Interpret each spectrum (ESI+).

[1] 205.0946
106.0294  7 C6H4NO+ loss of C5H9NO,
144.0806  11 C10H10N+ loss of CH3NO2,
145.0814  8,
146.0559  33,
146.0762  8,
146.9775  10,
155.0573  8,
156.9569  7,
158.0067  8,
159.0909  5 C10H11N2+ tryptophan immonium,
165.0353  6,
166.0574  7,
170.0565  7,
179.0004  6,
188.0690  100 C11H10NO2+ loss of NH3,
189.0386  8,
189.0743  11,
193.0584  10,
193.0785  7,
205.0981  12 precursor
Interpretation: [M+H]+ of C11H12N2O2, probably Tryptophan, NC(Cc1c[nH]c2ccccc12)C(=O)O. This scan alone may not settle the call. Estimated probability 0.79. Retention 75 s.
Structure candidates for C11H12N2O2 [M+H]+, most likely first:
Tryptophan, NC(Cc1c[nH]c2ccccc12)C(=O)O, p=79%
other, p=21%

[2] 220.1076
95.0573  14,
105.0337  8 C7H5O+,
132.0779  7,
132.0973  5,
152.9939  6,
154.9334  4,
173.1287  11,
175.0253  7,
175.0672  8,
176.1157  100 C10H14N3+ loss of CO2,
177.1190  18,
190.9538  6,
194.0191  5,
196.0485  7,
202.0478  6,
203.0503  8,
216.0190  4,
220.1071  29 precursor
Interpretation: Best ion formula, uncertain: C11H14N3O2+. This spectrum alone may not be enough to confirm it. Estimated probability 0.53. Retention 37 s.

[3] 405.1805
140.0368  7,
143.1172  15 C7H15N2O+,
163.0732  15 C10H11O2+,
181.0521  19,
188.9232  8,
199.0611  34,
217.0757  27 C15H9N2+,
233.0862  12,
235.0858  19 C15H11N2O+,
236.0849  13,
245.0693  100 C16H9N2O+,
249.0068  9,
249.0632  18 C15H9N2O2+,
251.1289  9,
257.1013  9,
261.1212  11 C14H17N2O3+,
263.0816  94,
265.0705  9,
266.0605  11,
282.9811  9,
298.1466  7,
303.0628  10 C19H11O4+,
309.1607  8 C19H21N2O2+ loss of C5H4O2,
327.1368  9 C23H19O2+ loss of CH6N2O2,
328.1085  16,
331.0521  8,
342.6909  9,
359.1758  15 C23H23N2O2+ loss of CH2O2
Interpretation: Best ion formula, uncertain: C24H25N2O4+. This scan alone may not settle the call. Estimated probability 0.78. Retention 92 s.

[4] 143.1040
81.0645  5,
83.0436  6,
83.0805  6,
85.0593  29,
97.0973  31,
107.0832  41,
113.9562  3,
117.0547  4,
125.0931  84 C6H14NaO+ loss of H2O,
130.0249  4,
131.9693  5,
143.1041  100 precursor
Interpretation: Best ion formula, uncertain: C6H16NaO2+. Another ion of the same compound would help confirm this. Estimated probability 0.86. Retention 87 s.

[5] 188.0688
81.0649  6,
105.0297  8,
118.0573  5,
121.0615  7,
123.9408  6,
128.9516  6,
136.9489  5,
141.0904  10,
142.0644  11 C10H8N+ loss of CH2O2,
144.0789  12 C10H10N+ loss of CO2,
146.0591  57 C9H8NO+ loss of C2H2O,
153.0327  6,
153.9612  7,
159.9648  5,
160.0774  7,
163.9365  18,
164.9670  4,
169.0772  5,
181.9496  4,
182.9495  6,
188.0689  100 precursor
Interpretation: Best ion formula, uncertain: C11H10NO2+. Estimated probability 0.76. Retention 76 s.

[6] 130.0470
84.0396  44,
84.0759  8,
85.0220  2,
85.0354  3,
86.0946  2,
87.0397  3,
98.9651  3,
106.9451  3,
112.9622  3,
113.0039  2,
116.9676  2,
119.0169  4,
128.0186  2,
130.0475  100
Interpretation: The ion is C3H9NNaO3+. This scan alone may not settle the call. Retention 16 s.

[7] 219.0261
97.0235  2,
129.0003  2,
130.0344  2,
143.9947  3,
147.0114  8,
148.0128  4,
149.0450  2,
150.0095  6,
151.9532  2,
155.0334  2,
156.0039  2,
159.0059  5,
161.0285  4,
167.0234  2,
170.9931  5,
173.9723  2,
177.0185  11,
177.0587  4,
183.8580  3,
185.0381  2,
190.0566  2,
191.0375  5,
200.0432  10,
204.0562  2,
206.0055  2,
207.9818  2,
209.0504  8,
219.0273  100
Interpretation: Precursor loses H2S to 185.0381, C2H4O2 to 159.0059, C2H5NO2 to 143.9947. No formula scored well. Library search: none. Retention 13 s.

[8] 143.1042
83.0452  3 C3H8NaO+ loss of C3H8O,
83.0809  4,
85.0589  3,
97.0979  11,
107.0807  11,
125.0929  55 C6H14NaO+ loss of H2O,
126.0979  5,
136.9407  3,
143.1046  100 precursor
Interpretation: Best ion formula, uncertain: C6H16NaO2+. Another ion of the same compound would help confirm this. Estimated probability 0.85. Retention 87 s.

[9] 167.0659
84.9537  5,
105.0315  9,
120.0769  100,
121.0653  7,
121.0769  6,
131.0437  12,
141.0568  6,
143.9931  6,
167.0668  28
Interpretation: Best ion formula, uncertain: C4H11N2O5+. Another ion of the same compound would help confirm this. Much of the strong signal is not assigned to this ion. Retention 42 s.

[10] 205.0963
90.9402  7,
99.0762  5,
132.0778  5,
145.0607  4,
146.0564  36,
147.0669  7,
149.0163  5,
152.0416  11,
171.0413  5,
172.0364  5,
187.0911  8,
188.0292  4,
188.0688  100 C11H10NO2+ loss of NH3,
189.0703  17,
195.0002  6,
205.0944  11 precursor
Interpretation: [M+H]+ of C11H12N2O2, probably Tryptophan, NC(Cc1c[nH]c2ccccc12)C(=O)O. This scan alone may not settle the call. Estimated probability 0.71. Retention 75 s.
Structure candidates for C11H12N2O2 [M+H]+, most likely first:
Tryptophan, NC(Cc1c[nH]c2ccccc12)C(=O)O, p=71%
other, p=29%

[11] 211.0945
87.0381  5,
88.0118  6,
105.0300  11,
119.9453  4,
126.0650  4,
139.0355  5,
146.0407  4,
149.0576  100 C9H9O2+ (*CCOC(=O)c1ccccc1),
150.0341  5,
150.0598  8,
162.0474  4,
167.0657  6,
168.0133  7,
168.0316  5,
169.1248  6,
177.0992  5,
211.0984  10
Interpretation: [M+H]+ of C11H14O4, probably 2-(2-Hydroxyethoxy)ethyl benzoate, O=C(OCCOCCO)c1ccccc1. This scan alone may not settle the call. Estimated probability 0.75. Retention 30 s.
Structure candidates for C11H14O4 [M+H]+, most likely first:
2-(2-Hydroxyethoxy)ethyl benzoate, O=C(OCCOCCO)c1ccccc1, p=75%
other, p=25%

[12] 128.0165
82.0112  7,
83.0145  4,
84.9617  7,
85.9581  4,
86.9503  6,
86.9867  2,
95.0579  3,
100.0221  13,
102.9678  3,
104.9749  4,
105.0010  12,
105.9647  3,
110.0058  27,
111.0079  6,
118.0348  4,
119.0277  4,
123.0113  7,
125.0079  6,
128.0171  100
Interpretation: C5H6NOS+; most likely C5H5NOS as [M+H]+. No structure assigned. Retention 13 s.

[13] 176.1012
113.0698  9 C5H9N2O+ loss of CH5NO2,
130.0929  4,
137.0297  4,
159.0749  100 C6H11N2O3+ loss of NH3,
160.0739  4,
164.0333  7,
176.1017  32 precursor
Interpretation: [M+H]+ of C6H13N3O3, probably Citrulline, NC(=O)NCCCC(N)C(=O)O. This scan alone may not settle the call. Estimated probability 0.82. Retention 17 s.
Structure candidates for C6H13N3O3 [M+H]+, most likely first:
Citrulline, NC(=O)NCCCC(N)C(=O)O, p=82%
other, p=18%

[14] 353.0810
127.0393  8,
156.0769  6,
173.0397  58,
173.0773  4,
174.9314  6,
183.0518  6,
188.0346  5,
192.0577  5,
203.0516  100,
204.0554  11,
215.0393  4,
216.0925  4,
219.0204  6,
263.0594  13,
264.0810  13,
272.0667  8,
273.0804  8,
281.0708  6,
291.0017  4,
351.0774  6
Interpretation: Ranked ion formulas (unconfirmed): C15H17N2O6S+ 0.22. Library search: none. Retention 14 s.

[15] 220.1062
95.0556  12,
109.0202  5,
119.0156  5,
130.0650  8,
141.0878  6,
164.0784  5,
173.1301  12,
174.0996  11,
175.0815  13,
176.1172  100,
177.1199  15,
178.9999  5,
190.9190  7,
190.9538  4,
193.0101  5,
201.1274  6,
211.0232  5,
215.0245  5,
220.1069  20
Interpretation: Precursor loses CO2 to 176.1172, CH2O2 to 174.0996. Low-mass fragments fit 130.0650 C9H8N+. Ranked ion formulas (unconfirmed): C11H14N3O2+ 0.13. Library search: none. Retention 38 s.

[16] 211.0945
105.0297  51,
119.0855  4 C9H11+ loss of C2H4O4,
131.9718  4,
149.0574  100 C9H9O2+ (*CCOC(=O)c1ccccc1),
150.0611  12,
164.0748  5,
174.0394  8,
176.0459  5,
176.0660  6,
192.1073  7,
193.0438  5,
194.0447  6,
194.0718  5,
200.0045  5,
200.9501  4,
209.0761  5,
211.0923  20
Interpretation: [M+H]+ of C11H14O4, probably 2-(2-Hydroxyethoxy)ethyl benzoate, O=C(OCCOCCO)c1ccccc1. This scan alone may not settle the call. Estimated probability 0.76. Retention 29 s.
Structure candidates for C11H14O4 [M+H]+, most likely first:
2-(2-Hydroxyethoxy)ethyl benzoate, O=C(OCCOCCO)c1ccccc1, p=76%
other, p=24%

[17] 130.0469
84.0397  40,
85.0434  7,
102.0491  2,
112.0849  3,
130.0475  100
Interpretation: The ion is C3H9NNaO3+. This scan alone may not settle the call. Retention 17 s.

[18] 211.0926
81.0650  4,
86.0923  4,
95.0848  4 C7H11+,
105.0300  27 C5H6NaO+,
124.0768  4,
149.0575  100,
191.0427  4,
195.0765  5
Interpretation: Best ion formula, uncertain: C9H16NaO4+. This scan alone may not settle the call. Estimated probability 0.80. Retention 27 s.

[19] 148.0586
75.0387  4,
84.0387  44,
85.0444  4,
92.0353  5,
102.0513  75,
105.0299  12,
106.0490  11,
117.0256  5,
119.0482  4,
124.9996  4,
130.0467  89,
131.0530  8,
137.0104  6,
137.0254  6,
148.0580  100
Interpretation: The ion is C5H10NO4+. This scan alone may not settle the call. Retention 17 s.

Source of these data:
Source: Homo sapiens
Mass spectrometer: maXis
Clinical group: healthy
Material: skin
Study: DrugMetabolism
Keywords: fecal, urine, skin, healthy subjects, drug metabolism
